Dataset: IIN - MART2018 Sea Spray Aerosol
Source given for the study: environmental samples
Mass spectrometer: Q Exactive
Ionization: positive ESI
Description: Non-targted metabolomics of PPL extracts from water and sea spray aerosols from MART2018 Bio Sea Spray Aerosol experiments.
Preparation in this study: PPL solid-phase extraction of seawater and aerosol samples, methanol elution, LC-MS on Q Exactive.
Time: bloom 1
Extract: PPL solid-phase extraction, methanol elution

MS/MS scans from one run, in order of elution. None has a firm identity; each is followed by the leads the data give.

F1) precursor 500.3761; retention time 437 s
99.080 : 5 (C6H11O+), 101.095 : 7 (C6H13O+), 115.075 : 15 (C6H11O2+), 117.090 : 100 (C6H13O2+), 166.158 : 6 (C11H20N+), 175.132 : 47 (C9H19O3+), 233.173 : 19 (C12H25O4+), 291.215 : 5, 483.349 : 8 (C24H51O9+ (NH3 lost)), 500.374 : 9 (C24H54NO9+ (precursor))
[M+NH4]+ of C24H50O9, probably PPG (8), CC(O)COC(C)COC(C)COC(C)COC(C)COC(C)COC(C)COC(C)CO. Class: Organooxygen compounds.
Structure candidates for C24H50O9 [M+NH4]+, most likely first: PPG (8), CC(O)COC(C)COC(C)COC(C)COC(C)COC(C)COC(C)COC(C)CO 0.75; OCCCOCCCOCCCOCCCOCCCOCCCOCCCOCCCO 0.05; CC(O)COC(C)COC(C)COC(C)COCC(C)OCC(C)OCC(C)OCC(C)O 0.04; other 0.16

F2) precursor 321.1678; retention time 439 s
95.085 : 20 (C7H11+), 109.064 : 33 (C7H9O+), 113.059 : 100 (C6H9O2+), 119.085 : 22 (C9H11+), 137.095 : 72 (C9H13O+ (C9H12O4 lost)), 151.074 : 18 (C9H11O2+ (C9H14O3 lost)), 159.116 : 15 (C12H15+ (C6H10O5 lost)), 161.095 : 57 (C11H13O+ (C7H12O4 lost)), 163.074 : 29 (C10H11O2+ (C8H14O3 lost)), 179.105 : 81 (C11H15O2+ (C7H10O3 lost)), 191.105 : 86 (C12H15O2+ (C6H10O3 lost)), 201.126 : 33 (C14H17O+ (C4H8O4 lost)), 203.105 : 31 (C13H15O2+ (C5H10O3 lost)), 219.137 : 16 (C14H19O2+ (C4H6O3 lost)), 221.116 : 61 (C13H17O3+ (C5H8O2 lost)), 225.126 : 18 (C16H17O+ (C2H8O4 lost)), 243.136 : 64 (C16H19O2+ (C2H6O3 lost)), 285.147 : 27 (C18H21O3+ (2 H2O lost))
C18H25O5+; most likely C18H24O5 as [M+H]+. No structure assigned.

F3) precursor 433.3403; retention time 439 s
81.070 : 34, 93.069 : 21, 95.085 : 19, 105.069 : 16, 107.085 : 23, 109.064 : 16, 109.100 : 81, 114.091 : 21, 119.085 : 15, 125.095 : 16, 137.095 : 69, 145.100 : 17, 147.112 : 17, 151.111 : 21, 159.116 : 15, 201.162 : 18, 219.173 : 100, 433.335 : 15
Fragments with one fitting formula: 159.116 C12H15+, 151.111 C10H15O+, 147.112 C6H15N2O2+, 145.100 C11H13+, 137.095 C9H13O+, 125.095 C8H13O+, 119.085 C9H11+, 114.091 C6H12NO+, 109.100 C8H13+, 109.064 C7H9O+, 107.085 C8H11+, 105.069 C8H9+, 95.085 C7H11+, 93.069 C7H9+, 81.070 C6H9+. Formula candidates: C26H45N2O3+ (score 0.41, explains 100%). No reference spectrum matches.

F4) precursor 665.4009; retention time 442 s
93.069 : 36 (C7H9+), 95.049 : 25 (C6H7O+), 95.085 : 23 (C7H11+), 107.085 : 24 (C8H11+), 109.101 : 42 (C8H13+), 119.085 : 19 (C9H11+), 121.100 : 40 (C9H13+), 133.100 : 24 (C10H13+), 137.095 : 29 (C9H13O+), 149.095 : 19 (C10H13O+), 155.106 : 25 (C9H15O2+), 161.095 : 25 (C11H13O+), 163.111 : 28 (C11H15O+), 167.106 : 27 (C10H15O2+), 455.255 : 52, 629.380 : 21 (C40H53O6+ (2 H2O lost)), 647.395 : 27, 665.401 : 100 (C40H57O8+ (precursor))
Tentative composition C40H57O8+.

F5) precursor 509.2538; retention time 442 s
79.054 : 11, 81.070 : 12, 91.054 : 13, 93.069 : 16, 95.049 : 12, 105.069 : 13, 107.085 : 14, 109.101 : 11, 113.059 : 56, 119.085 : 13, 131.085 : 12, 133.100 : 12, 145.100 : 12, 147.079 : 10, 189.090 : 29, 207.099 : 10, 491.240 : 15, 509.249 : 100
Fragments with one fitting formula: 145.100 C11H13+, 133.100 C10H13+, 131.085 C10H11+, 119.085 C9H11+, 113.059 C6H9O2+, 109.101 C8H13+, 107.085 C8H11+, 105.069 C8H9+, 95.049 C6H7O+, 93.069 C7H9+, 91.054 C7H7+, 81.070 C6H9+, 79.054 C6H7+. Commonly read as 91.054 (benzyl or tropylium), though other structures fit. Formula candidates: C27H41O7S+ (score 0.14, explains 91%). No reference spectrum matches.

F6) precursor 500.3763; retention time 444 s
99.080 : 4 (C6H11O+), 115.075 : 10 (C6H11O2+), 117.090 : 100 (C6H13O2+), 175.132 : 42 (C9H19O3+), 233.173 : 14 (C12H25O4+), 483.350 : 6 (C24H51O9+ (NH3 lost))
[M+NH4]+ of C24H50O9, probably PPG (8), CC(O)COC(C)COC(C)COC(C)COC(C)COC(C)COC(C)COC(C)CO. Class: Organooxygen compounds.
Structure candidates for C24H50O9 [M+NH4]+, most likely first: PPG (8), CC(O)COC(C)COC(C)COC(C)COC(C)COC(C)COC(C)COC(C)CO 0.77; OCCCOCCCOCCCOCCCOCCCOCCCOCCCOCCCO 0.05; CC(O)COC(C)COC(C)COC(C)COCC(C)OCC(C)OCC(C)OCC(C)O 0.04; other 0.14

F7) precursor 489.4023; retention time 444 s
81.070 : 17 (C6H9+), 88.075 : 14 (C4H10NO+), 95.085 : 21 (C7H11+), 98.059 : 15 (C5H8NO+), 100.075 : 25 (C5H10NO+), 105.069 : 13 (C8H9+), 107.085 : 18 (C8H11+), 109.101 : 21 (C8H13+), 119.085 : 14 (C9H11+), 121.100 : 14 (C9H13+), 133.096 : 35 (C5H13N2O2+), 135.116 : 20 (C10H15+), 147.116 : 20 (C11H15+), 203.178 : 21 (C15H23+), 353.278 : 13 (C20H37N2O3+ (C10H16 lost)), 403.330 : 15 (C25H43N2O2+ (C5H10O lost)), 421.340 : 100 (C25H45N2O3+ (C5H8 lost)), 489.403 : 75 (C30H53N2O3+ (precursor))
Tentative composition C30H53N2O3+.

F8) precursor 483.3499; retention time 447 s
93.069 : 16 (C7H9+), 99.080 : 6 (C6H11O+), 101.096 : 4 (C6H13O+), 111.080 : 6 (C7H11O+), 115.075 : 13 (C6H11O2+), 117.090 : 100 (C6H13O2+), 175.132 : 29 (C9H19O3+), 182.153 : 25, 222.220 : 17, 233.173 : 8 (C12H25O4+), 403.366 : 13
[M+H]+ of C24H50O9; probably PPG (8), CC(O)COC(C)COC(C)COC(C)COC(C)COC(C)COC(C)COC(C)CO or a near isomer. Class: Organooxygen compounds.
Structure candidates for C24H50O9 [M+H]+, most likely first: PPG (8), CC(O)COC(C)COC(C)COC(C)COC(C)COC(C)COC(C)COC(C)CO 0.31; other 0.69

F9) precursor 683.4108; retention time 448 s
93.069 : 21 (C7H9+), 95.049 : 33 (C6H7O+), 107.085 : 29 (C8H11+), 109.064 : 24 (C7H9O+), 109.100 : 100 (C8H13+), 119.085 : 28 (C9H11+), 121.100 : 26 (C9H13+), 133.100 : 23 (C10H13+), 145.100 : 19 (C11H13+), 149.095 : 18 (C10H13O+), 151.074 : 23 (C9H11O2+), 161.095 : 25 (C11H13O+), 163.111 : 42 (C11H15O+), 167.105 : 23 (C10H15O2+), 179.106 : 21 (C11H15O2+), 181.122 : 20 (C11H17O2+), 207.136 : 20 (C13H19O2+), 665.398 : 24
Tentative composition C40H59O9+. Another ion of the same compound would help confirm this.

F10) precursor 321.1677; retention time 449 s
95.085 : 21 (C7H11+), 109.064 : 34 (C7H9O+), 109.101 : 20 (C8H13+), 113.059 : 40 (C6H9O2+), 119.085 : 25 (C9H11+), 121.064 : 16 (C8H9O+), 121.100 : 17 (C9H13+), 137.095 : 35 (C9H13O+ (C9H12O4 lost)), 151.074 : 17 (C9H11O2+ (C9H14O3 lost)), 161.095 : 44 (C11H13O+ (C7H12O4 lost)), 163.074 : 44 (C10H11O2+ (C8H14O3 lost)), 179.106 : 100 (C11H15O2+ (C7H10O3 lost)), 191.105 : 31 (C12H15O2+ (C6H10O3 lost)), 201.126 : 21 (C14H17O+ (C4H8O4 lost)), 203.105 : 21 (C13H15O2+ (C5H10O3 lost)), 219.137 : 18 (C14H19O2+ (C4H6O3 lost)), 221.116 : 57 (C13H17O3+ (C5H8O2 lost)), 243.136 : 25 (C16H19O2+ (C2H6O3 lost))
C18H25O5+; most likely C18H24O5 as [M+H]+. No structure assigned.

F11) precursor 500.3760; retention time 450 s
99.080 : 5 (C6H11O+), 101.095 : 5 (C6H13O+), 115.075 : 16 (C6H11O2+), 117.090 : 100 (C6H13O2+), 175.132 : 42 (C9H19O3+), 233.173 : 16 (C12H25O4+), 483.349 : 7 (C24H51O9+ (NH3 lost))
[M+NH4]+ of C24H50O9, probably PPG (8), CC(O)COC(C)COC(C)COC(C)COC(C)COC(C)COC(C)COC(C)CO. Class: Organooxygen compounds.
Structure candidates for C24H50O9 [M+NH4]+, most likely first: PPG (8), CC(O)COC(C)COC(C)COC(C)COC(C)COC(C)COC(C)COC(C)CO 0.77; OCCCOCCCOCCCOCCCOCCCOCCCOCCCOCCCO 0.05; CC(O)COC(C)COC(C)COC(C)COCC(C)OCC(C)OCC(C)OCC(C)O 0.04; other 0.14

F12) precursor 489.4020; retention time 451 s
81.069 : 13 (C6H9+), 88.075 : 14 (C4H10NO+), 95.085 : 17 (C7H11+), 98.059 : 14 (C5H8NO+), 100.075 : 28 (C5H10NO+), 105.069 : 11 (C8H9+), 107.085 : 16 (C8H11+), 109.100 : 19 (C8H13+), 119.085 : 12 (C9H11+), 133.096 : 35 (C5H13N2O2+), 135.116 : 18 (C10H15+), 147.116 : 21 (C11H15+), 203.178 : 25 (C15H23+), 335.267 : 14 (C20H35N2O2+ (C10H18O lost)), 353.278 : 13 (C20H37N2O3+ (C10H16 lost)), 403.330 : 14 (C25H43N2O2+ (C5H10O lost)), 421.340 : 100 (C25H45N2O3+ (C5H8 lost)), 489.402 : 79 (C30H53N2O3+ (precursor))
Tentative composition C30H53N2O3+.

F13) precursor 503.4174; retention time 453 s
81.069 : 12 (C6H9+), 88.075 : 15 (C4H10NO+), 95.085 : 14 (C7H11+), 105.069 : 12 (C8H9+), 107.085 : 12 (C8H11+), 109.100 : 15 (C8H13+), 112.075 : 19 (C6H10NO+), 114.091 : 49 (C6H12NO+), 119.085 : 11 (C9H11+), 130.085 : 19 (C6H12NO2+), 133.100 : 12 (C10H13+), 138.127 : 9 (C9H16N+), 147.112 : 96 (C6H15N2O2+), 197.163 : 16 (C11H21N2O+), 215.174 : 40 (C11H23N2O2+), 417.345 : 12 (C26H45N2O2+ (C5H10O lost)), 435.356 : 94 (C26H47N2O3+ (C5H8 lost)), 503.418 : 100 (C31H55N2O3+ (precursor))
Tentative composition C31H55N2O3+.

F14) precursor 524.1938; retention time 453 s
81.033 : 7 (C5H5O+), 97.028 : 6 (C5H5O2+), 109.028 : 100 (C6H5O2+), 127.038 : 76 (C6H7O3+), 139.038 : 7 (C7H7O3+), 169.048 : 66 (C8H9O4+), 211.059 : 4 (C10H11O5+), 331.100 : 9 (C14H19O9+ (C7H15NO5 lost))
Tentatively CC(=O)OCC(COC(C)=O)OC1OC(COC(C)=O)C(OC(C)=O)C(OC(C)=O)C1OC(C)=O or a related isomer (C21H30O14, [M+NH4]+). Class: Carboxylic acids and derivatives.
Structure candidates for C21H30O14 [M+NH4]+, most likely first: CC(=O)OCC(COC(C)=O)OC1OC(COC(C)=O)C(OC(C)=O)C(OC(C)=O)C1OC(C)=O 0.24; CC(=O)OCC(COC1OC(COC(C)=O)C(OC(C)=O)C(OC(C)=O)C1OC(C)=O)OC(C)=O 0.12; other 0.64

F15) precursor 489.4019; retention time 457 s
81.069 : 15 (C6H9+), 88.075 : 20 (C4H10NO+), 95.085 : 19 (C7H11+), 98.059 : 19 (C5H8NO+), 100.075 : 26 (C5H10NO+), 105.069 : 13 (C8H9+), 107.085 : 19 (C8H11+), 109.100 : 19 (C8H13+), 119.085 : 15 (C9H11+), 121.100 : 12 (C9H13+), 133.096 : 42 (C5H13N2O2+), 135.116 : 17 (C10H15+), 147.116 : 24 (C11H15+), 203.178 : 35 (C15H23+), 335.267 : 16 (C20H35N2O2+ (C10H18O lost)), 403.329 : 20 (C25H43N2O2+ (C5H10O lost)), 421.340 : 100 (C25H45N2O3+ (C5H8 lost)), 489.402 : 85 (C30H53N2O3+ (precursor))
Tentative composition C30H53N2O3+.

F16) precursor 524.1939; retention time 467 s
81.033 : 5 (C5H5O+), 97.028 : 6 (C5H5O2+), 109.028 : 100 (C6H5O2+), 127.038 : 29 (C6H7O3+), 139.038 : 7 (C7H7O3+), 169.048 : 27 (C8H9O4+)
Tentatively CC(=O)OCC(COC(C)=O)OC1OC(COC(C)=O)C(OC(C)=O)C(OC(C)=O)C1OC(C)=O or a related isomer (C21H30O14, [M+NH4]+). Class: Carboxylic acids and derivatives.
Structure candidates for C21H30O14 [M+NH4]+, most likely first: CC(=O)OCC(COC(C)=O)OC1OC(COC(C)=O)C(OC(C)=O)C(OC(C)=O)C1OC(C)=O 0.24; CC(=O)OCC(COC1OC(COC(C)=O)C(OC(C)=O)C(OC(C)=O)C1OC(C)=O)OC(C)=O 0.12; other 0.64

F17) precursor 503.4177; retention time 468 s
81.069 : 10 (C6H9+), 88.075 : 24 (C4H10NO+), 95.085 : 16 (C7H11+), 105.069 : 12 (C8H9+), 107.085 : 15 (C8H11+), 109.100 : 17 (C8H13+), 112.075 : 20 (C6H10NO+), 114.091 : 44 (C6H12NO+), 119.085 : 12 (C9H11+), 130.085 : 18 (C6H12NO2+), 133.100 : 13 (C10H13+), 147.112 : 82 (C6H15N2O2+), 197.163 : 17 (C11H21N2O+), 203.178 : 12 (C15H23+), 215.174 : 50 (C11H23N2O2+), 417.345 : 14 (C26H45N2O2+ (C5H10O lost)), 435.356 : 73 (C26H47N2O3+ (C5H8 lost)), 503.418 : 100 (C31H55N2O3+ (precursor))
Tentative composition C31H55N2O3+.

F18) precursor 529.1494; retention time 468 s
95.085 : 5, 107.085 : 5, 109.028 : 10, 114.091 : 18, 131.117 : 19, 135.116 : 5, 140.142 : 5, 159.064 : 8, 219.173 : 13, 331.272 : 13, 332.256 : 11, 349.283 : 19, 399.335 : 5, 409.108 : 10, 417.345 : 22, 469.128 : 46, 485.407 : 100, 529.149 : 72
C21H30NaO14+; most likely C21H30O14 as [M+Na]+. No structure assigned. Some main peaks are unassigned, so the spectrum may be mixed.

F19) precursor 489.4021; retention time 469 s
81.069 : 17 (C6H9+), 88.075 : 26 (C4H10NO+), 95.085 : 28 (C7H11+), 98.059 : 18 (C5H8NO+), 100.075 : 25 (C5H10NO+), 107.085 : 25 (C8H11+), 109.100 : 22 (C8H13+), 119.085 : 15 (C9H11+), 121.100 : 17 (C9H13+), 133.098 : 30, 135.116 : 13 (C10H15+), 147.116 : 20 (C11H15+), 177.163 : 25 (C13H21+), 203.178 : 33 (C15H23+), 335.267 : 19 (C20H35N2O2+ (C10H18O lost)), 403.329 : 29 (C25H43N2O2+ (C5H10O lost)), 421.339 : 81 (C25H45N2O3+ (C5H8 lost)), 489.401 : 100 (C30H53N2O3+ (precursor))
Tentative composition C30H53N2O3+.

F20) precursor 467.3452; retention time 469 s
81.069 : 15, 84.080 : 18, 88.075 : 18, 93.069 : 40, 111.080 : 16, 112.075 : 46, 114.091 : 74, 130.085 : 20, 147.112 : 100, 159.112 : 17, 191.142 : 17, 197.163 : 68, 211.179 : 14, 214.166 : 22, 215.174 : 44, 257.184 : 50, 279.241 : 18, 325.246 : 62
Formula candidates: C26H47N2O5+ (score 0.79, explains 100%). Under C26H47N2O5+: fragments: 325.246 C18H33N2O3+, 279.241 C17H31N2O+, 257.184 C13H25N2O3+, 215.174 C11H23N2O2+, 211.179 C12H23N2O+, 197.163 C11H21N2O+, 191.142 C13H19O+, 159.112 C7H15N2O2+, 147.112 C6H15N2O2+, 130.085 C6H12NO2+, 114.091 C6H12NO+, 112.075 C6H10NO+, 111.080 C7H11O+, 93.069 C7H9+, 88.075 C4H10NO+, 84.080 C5H10N+, 81.069 C6H9+. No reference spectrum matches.

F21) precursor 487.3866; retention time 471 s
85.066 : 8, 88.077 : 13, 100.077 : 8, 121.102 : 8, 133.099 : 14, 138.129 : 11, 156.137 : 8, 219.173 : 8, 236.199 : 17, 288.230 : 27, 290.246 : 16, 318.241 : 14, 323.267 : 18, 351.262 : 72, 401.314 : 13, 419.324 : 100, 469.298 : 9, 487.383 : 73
Neutral losses: C5H8 to 419.324. Fragments with one fitting formula: 156.137 C9H18NO+. Formula candidates: C30H51N2O3+ (score 0.40, explains 62%). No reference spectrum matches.

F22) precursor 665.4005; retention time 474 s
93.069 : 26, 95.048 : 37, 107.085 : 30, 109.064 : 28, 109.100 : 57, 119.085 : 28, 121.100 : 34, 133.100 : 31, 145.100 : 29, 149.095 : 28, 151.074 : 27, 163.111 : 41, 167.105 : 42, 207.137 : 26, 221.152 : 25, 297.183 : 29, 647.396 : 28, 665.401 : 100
Formula candidates: C40H57O8+ (score 0.77, explains 95%). If right, neutral C40H56O8, [M+H]+. Under C40H57O8+: assigned ions: 297.183 C20H25O2+, 221.152 C14H21O2+, 207.137 C13H19O2+, 167.105 C10H15O2+, 163.111 C11H15O+, 151.074 C9H11O2+, 149.095 C10H13O+, 145.100 C11H13+, 133.100 C10H13+, 121.100 C9H13+, 119.085 C9H11+, 109.100 C8H13+, 109.064 C7H9O+, 107.085 C8H11+, 95.048 C6H7O+, 93.069 C7H9+. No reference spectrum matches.

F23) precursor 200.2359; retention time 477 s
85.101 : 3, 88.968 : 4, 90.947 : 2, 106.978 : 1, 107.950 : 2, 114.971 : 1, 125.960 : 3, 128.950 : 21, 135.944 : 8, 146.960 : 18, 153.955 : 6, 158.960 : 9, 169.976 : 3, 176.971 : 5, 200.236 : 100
Tentative composition C13H30N+. The call may need more than this one scan.

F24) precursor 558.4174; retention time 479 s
99.080 : 5 (C6H11O+), 101.095 : 5 (C6H13O+), 115.075 : 14 (C6H11O2+), 117.090 : 100 (C6H13O2+), 175.132 : 44 (C9H19O3+), 233.173 : 15 (C12H25O4+)
Tentatively PPG (9), CC(O)COC(C)COC(C)COC(C)COC(C)COC(C)COC(C)COC(C)COC(C)CO (C27H56O10, [M+NH4]+). Class: Organooxygen compounds.
Structure candidates for C27H56O10 [M+NH4]+, most likely first: PPG (9), CC(O)COC(C)COC(C)COC(C)COC(C)COC(C)COC(C)COC(C)COC(C)CO 0.67; other 0.33

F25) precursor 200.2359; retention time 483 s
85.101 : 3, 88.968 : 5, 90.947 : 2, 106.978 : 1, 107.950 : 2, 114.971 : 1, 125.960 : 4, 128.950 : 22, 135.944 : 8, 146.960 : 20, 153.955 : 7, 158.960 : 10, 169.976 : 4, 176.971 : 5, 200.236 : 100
Tentative composition C13H30N+. The call may need more than this one scan.
